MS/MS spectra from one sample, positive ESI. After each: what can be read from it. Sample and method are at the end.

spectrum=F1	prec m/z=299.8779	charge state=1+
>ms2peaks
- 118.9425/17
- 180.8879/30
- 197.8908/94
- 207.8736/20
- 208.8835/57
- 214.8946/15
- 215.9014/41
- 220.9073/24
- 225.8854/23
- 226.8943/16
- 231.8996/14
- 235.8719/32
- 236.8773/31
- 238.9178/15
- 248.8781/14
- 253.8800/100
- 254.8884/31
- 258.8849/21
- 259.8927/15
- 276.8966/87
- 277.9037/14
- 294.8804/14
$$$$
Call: Reads as inorganic or metal-containing ion. Estimated probability 0.80. Retention 713 s.

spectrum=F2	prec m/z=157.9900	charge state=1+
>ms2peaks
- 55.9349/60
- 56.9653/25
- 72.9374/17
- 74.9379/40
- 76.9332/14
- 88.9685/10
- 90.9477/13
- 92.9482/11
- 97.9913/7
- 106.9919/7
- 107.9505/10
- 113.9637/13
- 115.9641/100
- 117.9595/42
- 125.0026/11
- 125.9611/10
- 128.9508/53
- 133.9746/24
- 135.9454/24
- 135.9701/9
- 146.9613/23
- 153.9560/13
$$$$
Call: Reads as inorganic or metal-containing ion. Estimated probability 0.80. Retention 733 s.

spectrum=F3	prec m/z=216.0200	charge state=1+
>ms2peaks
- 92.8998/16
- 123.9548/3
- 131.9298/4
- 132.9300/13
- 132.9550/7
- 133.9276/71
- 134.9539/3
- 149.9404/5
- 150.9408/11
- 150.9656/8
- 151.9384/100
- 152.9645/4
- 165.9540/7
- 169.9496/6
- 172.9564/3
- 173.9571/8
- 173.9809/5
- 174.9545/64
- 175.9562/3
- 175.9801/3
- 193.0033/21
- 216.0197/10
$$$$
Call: Reads as inorganic or metal-containing ion. Estimated probability 0.80. Retention 709 s.

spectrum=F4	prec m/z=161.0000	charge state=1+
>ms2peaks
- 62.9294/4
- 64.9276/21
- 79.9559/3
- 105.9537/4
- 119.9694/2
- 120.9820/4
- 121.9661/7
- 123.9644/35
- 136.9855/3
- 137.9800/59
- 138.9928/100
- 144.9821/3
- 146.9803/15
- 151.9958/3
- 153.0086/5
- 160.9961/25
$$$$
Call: Reads as inorganic or metal-containing ion. Estimated probability 0.80. Retention 707 s.

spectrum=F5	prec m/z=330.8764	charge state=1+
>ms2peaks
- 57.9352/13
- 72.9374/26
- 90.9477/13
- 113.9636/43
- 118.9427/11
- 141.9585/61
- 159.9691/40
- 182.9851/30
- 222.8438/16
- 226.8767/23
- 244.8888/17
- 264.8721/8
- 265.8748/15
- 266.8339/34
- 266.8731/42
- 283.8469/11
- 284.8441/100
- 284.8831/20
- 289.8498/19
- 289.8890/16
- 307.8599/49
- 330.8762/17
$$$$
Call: Reads as inorganic or metal-containing ion. Estimated probability 0.80. Retention 714 s.

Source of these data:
Sample origin: Mus musculus
MS platform: Q Exactive
Material: serum
Method: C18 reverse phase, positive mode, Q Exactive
Extract: methanol-water (4:1)
Strain: C57BL/6N
Treatment: sleep deprivation
Dataset: ONR Primary - plasma
Accession: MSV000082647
